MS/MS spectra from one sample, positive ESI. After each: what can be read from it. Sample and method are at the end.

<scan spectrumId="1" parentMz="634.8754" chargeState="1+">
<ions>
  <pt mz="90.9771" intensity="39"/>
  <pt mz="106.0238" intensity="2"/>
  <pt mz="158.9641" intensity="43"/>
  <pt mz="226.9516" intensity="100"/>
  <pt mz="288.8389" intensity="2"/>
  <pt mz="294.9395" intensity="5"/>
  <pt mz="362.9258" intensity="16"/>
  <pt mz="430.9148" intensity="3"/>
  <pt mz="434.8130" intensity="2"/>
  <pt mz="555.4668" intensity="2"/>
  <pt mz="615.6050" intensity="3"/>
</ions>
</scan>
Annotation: Likely inorganic or metal-containing ion. (p = 0.80). RT 0.6 min.

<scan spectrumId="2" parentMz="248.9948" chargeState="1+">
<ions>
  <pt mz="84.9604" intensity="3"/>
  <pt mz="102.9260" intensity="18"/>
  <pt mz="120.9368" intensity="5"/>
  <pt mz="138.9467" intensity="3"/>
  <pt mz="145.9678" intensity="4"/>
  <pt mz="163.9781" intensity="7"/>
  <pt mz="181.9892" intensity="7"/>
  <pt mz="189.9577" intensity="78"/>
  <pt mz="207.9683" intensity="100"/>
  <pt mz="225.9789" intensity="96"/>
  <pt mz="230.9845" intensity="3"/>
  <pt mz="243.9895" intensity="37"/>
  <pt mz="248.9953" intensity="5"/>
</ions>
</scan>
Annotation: Likely inorganic or metal-containing ion. (p = 0.65). RT 0.7 min.

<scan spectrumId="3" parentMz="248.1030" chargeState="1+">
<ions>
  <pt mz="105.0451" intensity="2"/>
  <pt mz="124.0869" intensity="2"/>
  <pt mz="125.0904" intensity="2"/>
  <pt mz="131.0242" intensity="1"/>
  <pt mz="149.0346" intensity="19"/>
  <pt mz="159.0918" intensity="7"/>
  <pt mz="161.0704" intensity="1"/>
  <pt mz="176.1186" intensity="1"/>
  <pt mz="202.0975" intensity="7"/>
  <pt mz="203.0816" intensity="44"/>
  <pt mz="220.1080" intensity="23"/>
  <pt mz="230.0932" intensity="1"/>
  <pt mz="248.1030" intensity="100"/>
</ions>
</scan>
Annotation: Ion C12H14N3O3+, likely [M+H]+ of C12H13N3O3; structure open. (p = 0.75). RT 2.9 min.
Annotated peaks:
248.1030 C12H14N3O3+ (precursor)
220.1080 C11H14N3O2+ (CO lost)
203.0816 C11H11N2O2+ (CH3NO lost)
202.0975 C11H12N3O+ (CH2O2 lost)
159.0918 C10H11N2+ (C2H3NO3 lost)
149.0346 C7H5N2O2+ (C5H9NO lost)
124.0869 C6H10N3+ (C6H4O3 lost)
105.0451 C6H5N2+ (C6H9NO3 lost)

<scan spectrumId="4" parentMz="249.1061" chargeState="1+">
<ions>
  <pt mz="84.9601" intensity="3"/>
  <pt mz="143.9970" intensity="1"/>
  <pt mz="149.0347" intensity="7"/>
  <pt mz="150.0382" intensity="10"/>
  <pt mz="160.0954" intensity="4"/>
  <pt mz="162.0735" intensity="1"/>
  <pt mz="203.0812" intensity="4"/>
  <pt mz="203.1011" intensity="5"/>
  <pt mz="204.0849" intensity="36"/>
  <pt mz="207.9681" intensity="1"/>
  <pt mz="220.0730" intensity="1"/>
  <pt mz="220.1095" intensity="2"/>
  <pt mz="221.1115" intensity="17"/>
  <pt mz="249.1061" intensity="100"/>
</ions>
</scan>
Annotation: Mass differences fit CO to 221.1115, CH3NO to 204.0849, CH2O2 to 203.1011. Tentative formulas, best first: C13H17N2OS+ 0.49. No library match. RT 3.0 min.

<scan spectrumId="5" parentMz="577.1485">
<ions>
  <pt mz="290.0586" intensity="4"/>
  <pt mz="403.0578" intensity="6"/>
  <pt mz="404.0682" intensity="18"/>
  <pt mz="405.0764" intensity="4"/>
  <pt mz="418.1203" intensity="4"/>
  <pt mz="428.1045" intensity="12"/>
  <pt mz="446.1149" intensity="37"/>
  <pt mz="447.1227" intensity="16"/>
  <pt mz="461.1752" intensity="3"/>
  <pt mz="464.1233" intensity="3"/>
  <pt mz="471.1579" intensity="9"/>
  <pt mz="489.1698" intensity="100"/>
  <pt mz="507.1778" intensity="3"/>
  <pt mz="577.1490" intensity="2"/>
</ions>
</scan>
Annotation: Tentative formulas, best first: C20H30N2NaO16+ 0.28. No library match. RT 3.9 min.

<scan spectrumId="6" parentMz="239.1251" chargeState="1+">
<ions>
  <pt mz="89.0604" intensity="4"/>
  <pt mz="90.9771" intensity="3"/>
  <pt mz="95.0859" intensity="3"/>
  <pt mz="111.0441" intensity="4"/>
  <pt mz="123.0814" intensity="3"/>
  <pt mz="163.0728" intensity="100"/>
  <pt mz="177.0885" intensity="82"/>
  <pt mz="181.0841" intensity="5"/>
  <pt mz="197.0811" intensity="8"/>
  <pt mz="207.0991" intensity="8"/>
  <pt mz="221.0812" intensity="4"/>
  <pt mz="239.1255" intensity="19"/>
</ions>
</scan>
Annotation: No confident formula. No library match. RT 5.0 min.

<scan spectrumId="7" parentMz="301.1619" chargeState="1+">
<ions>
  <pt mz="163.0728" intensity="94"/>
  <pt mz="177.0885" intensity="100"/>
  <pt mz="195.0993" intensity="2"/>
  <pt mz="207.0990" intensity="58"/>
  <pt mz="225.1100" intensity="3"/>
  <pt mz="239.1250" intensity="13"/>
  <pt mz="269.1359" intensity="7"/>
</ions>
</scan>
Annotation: Ion C11H21N6O4+, likely [M+H]+ of C11H20N6O4; structure open. A better scan would help confirm this. (p = 0.87). RT 5.0 min.
Annotated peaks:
269.1359 C10H17N6O3+ (CH4O lost)
239.1250 C9H15N6O2+ (C2H6O2 lost)
207.0990 C8H11N6O+ (C3H10O3 lost)
177.0885 C6H13N2O4+ (C5H8N4 lost)
Structure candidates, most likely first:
COCNc1nc(N(CO)COC)nc(N(CO)COC)n1 as [M+H-H2O]+ 0.15
COCNc1nc(NC(C)=O)nc(N(COC)COC)n1 as [M+H]+ 0.06
COCN(CO)c1nc(NCO)nc(N(COC)COC)n1 as [M+H-H2O]+ 0.05
COCNc1nc(N(C)COC)nc(N(C=O)COC)n1 as [M+H]+ 0.03
not listed 0.71

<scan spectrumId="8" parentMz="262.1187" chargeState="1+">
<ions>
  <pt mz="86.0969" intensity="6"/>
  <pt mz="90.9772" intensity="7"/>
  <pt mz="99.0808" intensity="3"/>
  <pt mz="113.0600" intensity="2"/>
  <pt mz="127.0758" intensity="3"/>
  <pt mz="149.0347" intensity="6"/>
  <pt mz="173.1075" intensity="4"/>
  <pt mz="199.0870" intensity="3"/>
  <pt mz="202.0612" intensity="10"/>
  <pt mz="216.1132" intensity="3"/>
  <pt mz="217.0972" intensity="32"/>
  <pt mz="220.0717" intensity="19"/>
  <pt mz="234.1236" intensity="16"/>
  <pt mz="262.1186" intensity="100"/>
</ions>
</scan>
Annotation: Likely Imazapyr, CC(C)C1(C)NC(c2ncccc2C(=O)O)=NC1=O (C13H15N3O3, [M+H]+). (p = 0.85). RT 5.2 min.
Annotated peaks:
262.1186 C13H16N3O3+ (precursor)
234.1236 C12H16N3O2+ (CO lost)
220.0717 C10H10N3O3+ (C3H6 lost)
217.0972 C12H13N2O2+ (CH3NO lost)
216.1132 C12H14N3O+ (CH2O2 lost)
202.0612 C10H8N3O2+ (C3H8O lost)
199.0870 C12H11N2O+ (CH5NO2 lost)
173.1075 C11H13N2+ (C2H3NO3 lost)
149.0347 C7H5N2O2+ (C6H11NO lost)
127.0758 C7H11O2+ (C6H5N3O lost)
113.0600 C6H9O2+ (C7H7N3O lost)
99.0808 C6H11O+ (C7H5N3O2 lost)
86.0969 C5H12N+ (C8H4N2O3 lost)
Structure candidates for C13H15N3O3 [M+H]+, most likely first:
Imazapyr, CC(C)C1(C)NC(c2ncccc2C(=O)O)=NC1=O 0.85
not listed 0.15

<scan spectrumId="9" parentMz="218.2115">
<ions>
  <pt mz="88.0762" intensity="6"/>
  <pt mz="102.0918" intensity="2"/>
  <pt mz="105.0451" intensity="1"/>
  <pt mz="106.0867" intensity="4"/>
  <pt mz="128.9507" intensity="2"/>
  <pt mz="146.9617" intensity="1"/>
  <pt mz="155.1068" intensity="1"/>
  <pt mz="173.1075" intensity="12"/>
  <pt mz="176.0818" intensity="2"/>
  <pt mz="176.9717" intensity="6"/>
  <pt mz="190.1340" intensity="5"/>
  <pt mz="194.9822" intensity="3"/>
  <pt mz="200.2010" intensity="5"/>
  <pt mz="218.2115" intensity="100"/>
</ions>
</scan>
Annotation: Ion formula probably C12H28NO2+. RT 5.6 min.

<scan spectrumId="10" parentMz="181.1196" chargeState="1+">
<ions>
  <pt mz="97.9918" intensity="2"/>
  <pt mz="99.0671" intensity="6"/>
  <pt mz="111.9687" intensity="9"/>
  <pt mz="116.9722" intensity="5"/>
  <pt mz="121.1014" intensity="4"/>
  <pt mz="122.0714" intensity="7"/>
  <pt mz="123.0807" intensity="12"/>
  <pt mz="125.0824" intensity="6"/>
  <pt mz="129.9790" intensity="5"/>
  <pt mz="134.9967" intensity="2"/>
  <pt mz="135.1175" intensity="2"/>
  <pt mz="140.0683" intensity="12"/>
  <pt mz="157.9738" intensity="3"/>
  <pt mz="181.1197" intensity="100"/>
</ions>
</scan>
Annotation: Low-mass fragments fit 125.0824 C5H9N4+, 123.0807 C8H11O+, 122.0714 C6H8N3+, 99.0671 C3H7N4+. No confident formula. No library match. RT 5.7 min.

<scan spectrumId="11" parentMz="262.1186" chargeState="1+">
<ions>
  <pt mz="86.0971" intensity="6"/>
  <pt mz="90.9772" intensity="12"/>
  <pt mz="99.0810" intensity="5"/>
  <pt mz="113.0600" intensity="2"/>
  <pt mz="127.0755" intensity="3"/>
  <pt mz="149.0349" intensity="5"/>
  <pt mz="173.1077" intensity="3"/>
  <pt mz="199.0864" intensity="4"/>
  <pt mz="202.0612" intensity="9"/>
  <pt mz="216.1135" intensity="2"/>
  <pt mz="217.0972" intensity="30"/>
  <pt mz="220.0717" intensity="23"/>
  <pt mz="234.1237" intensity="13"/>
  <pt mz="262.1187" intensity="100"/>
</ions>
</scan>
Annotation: Likely Imazapyr, CC(C)C1(C)NC(c2ncccc2C(=O)O)=NC1=O (C13H15N3O3, [M+H]+). (p = 0.83). RT 5.8 min.
Annotated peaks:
262.1187 C13H16N3O3+ (precursor)
234.1237 C12H16N3O2+ (CO lost)
220.0717 C10H10N3O3+ (C3H6 lost)
217.0972 C12H13N2O2+ (CH3NO lost)
216.1135 C12H14N3O+ (CH2O2 lost)
202.0612 C10H8N3O2+ (C3H8O lost)
199.0864 C12H11N2O+ (CH5NO2 lost)
173.1077 C11H13N2+ (C2H3NO3 lost)
149.0349 C7H5N2O2+ (C6H11NO lost)
127.0755 C7H11O2+ (C6H5N3O lost)
113.0600 C6H9O2+ (C7H7N3O lost)
99.0810 C6H11O+ (C7H5N3O2 lost)
86.0971 C5H12N+ (C8H4N2O3 lost)
Structure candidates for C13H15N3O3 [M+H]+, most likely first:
Imazapyr, CC(C)C1(C)NC(c2ncccc2C(=O)O)=NC1=O 0.83
not listed 0.17

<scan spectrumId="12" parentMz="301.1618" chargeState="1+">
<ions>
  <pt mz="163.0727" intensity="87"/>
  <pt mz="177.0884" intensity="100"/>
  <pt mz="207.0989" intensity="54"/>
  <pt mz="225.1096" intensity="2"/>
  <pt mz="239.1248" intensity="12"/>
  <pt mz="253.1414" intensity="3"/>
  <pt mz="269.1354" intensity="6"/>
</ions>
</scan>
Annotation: Ion C11H21N6O4+, likely [M+H]+ of C11H20N6O4; structure open. A better scan would help confirm this. (p = 0.88). RT 5.8 min.
Annotated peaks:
207.0989 C8H11N6O+ (C3H10O3 lost)
177.0884 C6H13N2O4+ (C5H8N4 lost)
Structure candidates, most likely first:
COCNc1nc(N(CO)COC)nc(N(CO)COC)n1 as [M+H-H2O]+ 0.15
COCNc1nc(NC(C)=O)nc(N(COC)COC)n1 as [M+H]+ 0.06
COCN(CO)c1nc(NCO)nc(N(COC)COC)n1 as [M+H-H2O]+ 0.05
COCNc1nc(N(C)COC)nc(N(C=O)COC)n1 as [M+H]+ 0.03
not listed 0.71

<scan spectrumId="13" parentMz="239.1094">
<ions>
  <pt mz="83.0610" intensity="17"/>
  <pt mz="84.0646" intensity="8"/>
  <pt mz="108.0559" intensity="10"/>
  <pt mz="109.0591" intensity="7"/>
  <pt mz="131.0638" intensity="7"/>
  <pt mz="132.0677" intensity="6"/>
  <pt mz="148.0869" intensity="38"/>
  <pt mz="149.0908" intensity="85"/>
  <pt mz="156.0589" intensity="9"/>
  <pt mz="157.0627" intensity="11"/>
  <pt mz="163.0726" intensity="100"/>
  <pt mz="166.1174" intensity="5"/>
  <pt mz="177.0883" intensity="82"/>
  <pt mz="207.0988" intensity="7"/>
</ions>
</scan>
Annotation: Low-mass fragments fit 108.0559 C5H6N3+. No confident formula. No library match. RT 5.8 min.

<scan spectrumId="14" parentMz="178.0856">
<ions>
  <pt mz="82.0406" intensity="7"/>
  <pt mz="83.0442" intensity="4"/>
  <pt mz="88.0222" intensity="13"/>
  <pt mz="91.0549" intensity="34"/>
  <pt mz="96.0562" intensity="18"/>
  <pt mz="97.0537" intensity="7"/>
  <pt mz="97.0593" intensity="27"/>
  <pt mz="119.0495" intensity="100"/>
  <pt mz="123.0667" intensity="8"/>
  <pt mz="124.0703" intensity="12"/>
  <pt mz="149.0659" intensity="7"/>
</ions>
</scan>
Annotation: Low-mass fragments fit 123.0667 C5H7N4+, 91.0549 C7H7+. Commonly read as 91.0549 (benzyl or tropylium), though other structures fit. No confident formula. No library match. RT 5.9 min.

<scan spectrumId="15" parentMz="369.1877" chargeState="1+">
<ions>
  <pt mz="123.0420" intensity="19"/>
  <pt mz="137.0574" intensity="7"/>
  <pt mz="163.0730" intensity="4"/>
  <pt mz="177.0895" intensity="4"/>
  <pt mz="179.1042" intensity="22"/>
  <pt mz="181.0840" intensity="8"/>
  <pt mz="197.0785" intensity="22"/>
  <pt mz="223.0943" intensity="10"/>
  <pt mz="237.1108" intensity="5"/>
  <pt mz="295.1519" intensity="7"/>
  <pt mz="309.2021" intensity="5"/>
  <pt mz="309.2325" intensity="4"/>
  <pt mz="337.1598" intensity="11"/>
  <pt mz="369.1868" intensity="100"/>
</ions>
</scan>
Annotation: No confident formula. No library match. RT 6.2 min.

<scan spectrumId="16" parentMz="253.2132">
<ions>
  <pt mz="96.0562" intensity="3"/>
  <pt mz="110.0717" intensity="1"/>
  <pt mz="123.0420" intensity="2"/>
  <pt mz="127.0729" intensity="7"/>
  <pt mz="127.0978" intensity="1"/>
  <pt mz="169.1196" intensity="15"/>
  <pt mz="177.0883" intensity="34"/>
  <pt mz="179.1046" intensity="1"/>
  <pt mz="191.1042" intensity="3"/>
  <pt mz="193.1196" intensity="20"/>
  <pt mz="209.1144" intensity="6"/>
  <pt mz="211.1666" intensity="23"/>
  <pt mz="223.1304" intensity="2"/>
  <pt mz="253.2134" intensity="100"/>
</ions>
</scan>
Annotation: Mass differences fit C3H6 to 211.1666. Low-mass fragments fit 96.0562 C4H6N3+. No confident formula. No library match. RT 7.1 min.

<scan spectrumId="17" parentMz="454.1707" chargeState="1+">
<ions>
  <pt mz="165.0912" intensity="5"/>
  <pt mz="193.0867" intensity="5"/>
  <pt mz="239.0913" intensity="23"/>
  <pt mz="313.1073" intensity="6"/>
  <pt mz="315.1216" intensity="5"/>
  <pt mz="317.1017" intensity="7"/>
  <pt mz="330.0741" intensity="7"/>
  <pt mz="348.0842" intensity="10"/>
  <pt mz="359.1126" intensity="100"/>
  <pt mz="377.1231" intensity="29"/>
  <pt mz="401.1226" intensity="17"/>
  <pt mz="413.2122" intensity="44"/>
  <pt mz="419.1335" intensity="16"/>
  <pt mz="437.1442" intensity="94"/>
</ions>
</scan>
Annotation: Ion C21H28NO10+, likely [M+NH4]+ of C21H24O10; structure open. RT 7.1 min.

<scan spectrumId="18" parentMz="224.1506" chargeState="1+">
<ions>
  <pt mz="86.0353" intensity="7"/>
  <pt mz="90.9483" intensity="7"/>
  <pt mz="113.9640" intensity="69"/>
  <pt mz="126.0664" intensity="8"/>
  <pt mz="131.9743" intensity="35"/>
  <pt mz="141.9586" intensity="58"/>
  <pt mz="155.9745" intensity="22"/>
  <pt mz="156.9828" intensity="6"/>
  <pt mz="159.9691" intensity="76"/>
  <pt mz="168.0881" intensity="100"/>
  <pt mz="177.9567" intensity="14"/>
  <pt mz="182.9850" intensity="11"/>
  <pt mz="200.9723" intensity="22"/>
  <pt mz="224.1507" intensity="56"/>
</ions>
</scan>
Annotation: Ion C10H18N5O+, likely [M+H]+ of C10H17N5O; structure open. Some main peaks are unassigned, so the spectrum may be mixed. RT 7.2 min.

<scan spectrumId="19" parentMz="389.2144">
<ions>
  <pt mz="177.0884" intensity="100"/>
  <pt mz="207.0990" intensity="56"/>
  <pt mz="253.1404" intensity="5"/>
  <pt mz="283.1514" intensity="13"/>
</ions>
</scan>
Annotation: Ion C15H29N6O6+, likely [M+H]+ of C15H28N6O6; structure open. (p = 0.88). RT 7.4 min.
Annotated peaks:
283.1514 C11H19N6O3+ (C4H10O3 lost)
253.1404 C9H21N2O6+ (C6H8N4 lost)
Structure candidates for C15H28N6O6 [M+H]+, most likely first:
COCN(COC)c1nc(N(COC)COC)nc(N2COC(C)OC2)n1 0.10
COCN(COC)c1nc(N(COC)COC)nc(N(COC)C(C)=O)n1 (in silico) 0.03
not listed 0.87

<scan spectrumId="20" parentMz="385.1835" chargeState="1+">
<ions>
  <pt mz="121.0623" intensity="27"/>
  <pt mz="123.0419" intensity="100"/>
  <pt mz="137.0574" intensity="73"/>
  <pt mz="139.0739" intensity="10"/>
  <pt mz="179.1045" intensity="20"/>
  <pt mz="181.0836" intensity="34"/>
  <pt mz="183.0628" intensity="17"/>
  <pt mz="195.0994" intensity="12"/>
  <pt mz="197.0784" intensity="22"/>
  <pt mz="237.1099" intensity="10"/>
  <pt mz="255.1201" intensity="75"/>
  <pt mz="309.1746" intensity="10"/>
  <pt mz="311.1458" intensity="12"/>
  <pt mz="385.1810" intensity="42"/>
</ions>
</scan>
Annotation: Ion formula probably C17H30NaO8+. (p = 0.60). RT 7.4 min.
Annotated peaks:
385.1810 C17H30NaO8+ (precursor)
237.1099 C11H18NaO4+ (C6H12O4 lost)
197.0784 C8H14NaO4+ (C9H16O4 lost)
195.0994 C9H16NaO3+ (C8H14O5 lost)
183.0628 C7H12NaO4+
181.0836 C8H14NaO3+
179.1045 C9H16NaO2+
139.0739 C6H12NaO2+
137.0574 C6H10NaO2+
123.0419 C5H8NaO2+
121.0623 C6H10NaO+

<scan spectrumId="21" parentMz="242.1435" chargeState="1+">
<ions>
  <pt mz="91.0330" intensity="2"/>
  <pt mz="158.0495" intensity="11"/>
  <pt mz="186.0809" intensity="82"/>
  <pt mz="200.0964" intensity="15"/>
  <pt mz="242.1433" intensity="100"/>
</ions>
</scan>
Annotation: Tentatively Terbutryn, CCNc1nc(NC(C)(C)C)nc(SC)n1 (C10H19N5S, [M+H]+). (p = 0.67). RT 7.6 min.
Annotated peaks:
242.1433 C10H20N5S+ (precursor)
200.0964 C7H14N5S+ (C3H6 lost)
186.0809 C6H12N5S+ (C4H8 lost)
Structure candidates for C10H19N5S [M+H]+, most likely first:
Terbutryn, CCNc1nc(NC(C)(C)C)nc(SC)n1 0.67
Prometryn, CSc1nc(NC(C)C)nc(NC(C)C)n1 0.19
not listed 0.14

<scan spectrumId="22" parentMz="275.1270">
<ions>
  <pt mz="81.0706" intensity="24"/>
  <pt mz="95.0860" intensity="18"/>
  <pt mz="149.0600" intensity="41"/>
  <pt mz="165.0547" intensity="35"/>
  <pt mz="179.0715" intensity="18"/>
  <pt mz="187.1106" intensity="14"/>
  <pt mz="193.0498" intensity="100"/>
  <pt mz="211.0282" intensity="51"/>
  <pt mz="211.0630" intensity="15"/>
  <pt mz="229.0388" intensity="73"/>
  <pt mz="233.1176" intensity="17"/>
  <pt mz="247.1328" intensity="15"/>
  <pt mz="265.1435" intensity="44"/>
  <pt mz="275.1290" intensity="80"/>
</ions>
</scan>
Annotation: Ion formula probably C16H19O4+. May be an in-source fragment. (p = 0.79). RT 7.6 min.
Annotated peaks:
275.1290 C16H19O4+ (precursor)
247.1328 C15H19O3+ (CO lost)
233.1176 C14H17O3+ (C2H2O lost)
193.0498 C10H9O4+ (C6H10 lost)
179.0715 C10H11O3+ (C6H8O lost)
165.0547 C9H9O3+ (C7H10O lost)
149.0600 C9H9O2+ (C7H10O2 lost)
95.0860 C7H11+ (C9H8O4 lost)
81.0706 C6H9+ (C10H10O4 lost)

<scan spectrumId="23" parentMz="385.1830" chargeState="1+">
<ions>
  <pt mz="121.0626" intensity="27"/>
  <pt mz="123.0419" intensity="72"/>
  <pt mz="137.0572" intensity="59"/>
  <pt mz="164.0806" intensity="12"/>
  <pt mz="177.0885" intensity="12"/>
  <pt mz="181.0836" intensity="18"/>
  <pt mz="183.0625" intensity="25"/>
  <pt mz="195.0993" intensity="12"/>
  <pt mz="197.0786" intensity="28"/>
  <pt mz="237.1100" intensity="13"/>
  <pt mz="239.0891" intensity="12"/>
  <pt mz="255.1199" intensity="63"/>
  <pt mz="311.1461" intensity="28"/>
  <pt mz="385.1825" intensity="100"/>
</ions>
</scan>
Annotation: Ion formula probably C17H30NaO8+. (p = 0.60). RT 7.8 min.
Annotated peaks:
385.1825 C17H30NaO8+ (precursor)
239.0891 C10H16NaO5+ (C7H14O3 lost)
237.1100 C11H18NaO4+ (C6H12O4 lost)
197.0786 C8H14NaO4+ (C9H16O4 lost)
195.0993 C9H16NaO3+ (C8H14O5 lost)
183.0625 C7H12NaO4+
181.0836 C8H14NaO3+
177.0885 C9H14NaO2+
137.0572 C6H10NaO2+
123.0419 C5H8NaO2+
121.0626 C6H10NaO+

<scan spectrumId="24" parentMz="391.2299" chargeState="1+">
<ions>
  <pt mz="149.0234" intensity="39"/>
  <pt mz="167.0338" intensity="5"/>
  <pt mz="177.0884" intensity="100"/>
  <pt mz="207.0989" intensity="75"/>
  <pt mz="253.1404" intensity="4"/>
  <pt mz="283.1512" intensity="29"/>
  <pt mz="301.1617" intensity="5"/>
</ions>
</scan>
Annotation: Likely Hexa(methoxymethyl)melamine, COCN(COC)c1nc(N(COC)COC)nc(N(COC)COC)n1 (C15H30N6O6, [M+H]+). (p = 0.79). RT 8.0 min.
Annotated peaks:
167.0338 C8H7O4+
149.0234 C8H5O3+
Structure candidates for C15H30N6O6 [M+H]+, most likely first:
Hexa(methoxymethyl)melamine, COCN(COC)c1nc(N(COC)COC)nc(N(COC)COC)n1 0.79
not listed 0.21

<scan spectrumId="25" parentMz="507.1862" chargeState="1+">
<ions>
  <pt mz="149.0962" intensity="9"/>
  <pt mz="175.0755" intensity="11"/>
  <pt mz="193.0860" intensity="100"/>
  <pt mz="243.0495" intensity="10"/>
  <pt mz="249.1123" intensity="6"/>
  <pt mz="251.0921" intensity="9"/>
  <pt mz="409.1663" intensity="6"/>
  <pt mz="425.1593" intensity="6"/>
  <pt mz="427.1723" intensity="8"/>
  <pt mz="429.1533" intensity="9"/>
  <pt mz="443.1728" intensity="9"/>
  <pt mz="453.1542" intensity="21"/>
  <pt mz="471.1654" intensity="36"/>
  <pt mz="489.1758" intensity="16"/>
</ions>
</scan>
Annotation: Ion C25H31O11+, likely [M+H]+ of C25H30O11; structure open. (p = 0.90). RT 8.0 min.
Annotated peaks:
489.1758 C25H29O10+ (H2O lost)
471.1654 C25H27O9+ (2 H2O lost)
443.1728 C24H27O8+ (CH2O2 + H2O lost)
409.1663 C24H25O6+ (CH6O5 lost)
251.0921 C13H15O5+
249.1123 C14H17O4+
193.0860 C11H13O3+
175.0755 C11H11O2+
149.0962 C10H13O+

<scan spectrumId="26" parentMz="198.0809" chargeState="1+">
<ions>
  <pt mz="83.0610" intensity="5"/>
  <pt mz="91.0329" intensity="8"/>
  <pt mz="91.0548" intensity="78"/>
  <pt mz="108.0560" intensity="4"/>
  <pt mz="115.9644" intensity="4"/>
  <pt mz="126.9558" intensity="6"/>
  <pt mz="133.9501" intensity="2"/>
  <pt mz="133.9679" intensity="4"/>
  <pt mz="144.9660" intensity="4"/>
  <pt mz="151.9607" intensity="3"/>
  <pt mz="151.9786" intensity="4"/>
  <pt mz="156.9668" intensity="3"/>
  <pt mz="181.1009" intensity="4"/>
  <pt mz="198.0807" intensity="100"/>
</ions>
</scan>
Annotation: Ion formula probably C7H12N5S+. This spectrum alone may not be enough to confirm it. (p = 0.76). RT 8.3 min.
Annotated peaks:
198.0807 C7H12N5S+ (precursor)
108.0560 C5H6N3+ (C2H6N2S lost)
91.0329 C2H7N2S+ (C5H5N3 lost)
83.0610 C4H7N2+ (C3H5N3S lost)
Structure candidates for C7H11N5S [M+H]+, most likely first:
2-N-cyclopropyl-6-methylsulfanyl-1,3,5-triazine-2,4-diamine, CSc1nc(N)nc(NC2CC2)n1 0.09
6-methylsulfanyl-2-N-prop-2-enyl-1,3,5-triazine-2,4-diamine, C=CCNc1nc(N)nc(SC)n1 0.07
not listed 0.84

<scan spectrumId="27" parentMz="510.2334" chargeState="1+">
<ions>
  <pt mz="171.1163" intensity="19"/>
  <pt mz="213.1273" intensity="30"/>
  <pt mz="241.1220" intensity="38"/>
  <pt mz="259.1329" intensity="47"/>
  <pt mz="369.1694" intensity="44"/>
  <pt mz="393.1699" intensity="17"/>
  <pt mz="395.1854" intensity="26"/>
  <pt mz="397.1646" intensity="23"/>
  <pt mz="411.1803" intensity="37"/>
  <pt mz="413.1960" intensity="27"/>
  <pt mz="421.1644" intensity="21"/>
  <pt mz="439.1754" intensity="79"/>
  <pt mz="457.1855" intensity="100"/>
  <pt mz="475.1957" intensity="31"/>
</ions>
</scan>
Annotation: Ion C25H36NO10+, likely [M+NH4]+ of C25H32O10; structure open. RT 8.8 min.

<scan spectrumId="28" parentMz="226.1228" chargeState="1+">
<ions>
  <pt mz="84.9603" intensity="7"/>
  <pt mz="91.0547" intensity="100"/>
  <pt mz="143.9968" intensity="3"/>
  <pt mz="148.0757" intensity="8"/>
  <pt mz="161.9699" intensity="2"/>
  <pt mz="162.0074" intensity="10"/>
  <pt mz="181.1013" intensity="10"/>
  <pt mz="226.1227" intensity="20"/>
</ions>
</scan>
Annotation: Ion formula probably C15H16NO+. (p = 0.82). RT 9.0 min.
Annotated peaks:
226.1227 C15H16NO+ (precursor)
181.1013 C14H13+ (CH3NO lost)
148.0757 C9H10NO+ (C6H6 lost)
91.0547 C7H7+ (C8H9NO lost)

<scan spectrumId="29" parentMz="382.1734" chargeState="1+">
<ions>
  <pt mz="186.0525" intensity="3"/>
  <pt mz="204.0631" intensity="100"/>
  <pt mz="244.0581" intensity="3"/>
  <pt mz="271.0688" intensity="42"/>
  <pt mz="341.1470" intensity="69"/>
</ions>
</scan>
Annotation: Ion formula C19H25N3NaO4+; adduct and structure open. This ion alone may not settle the call. RT 9.5 min.
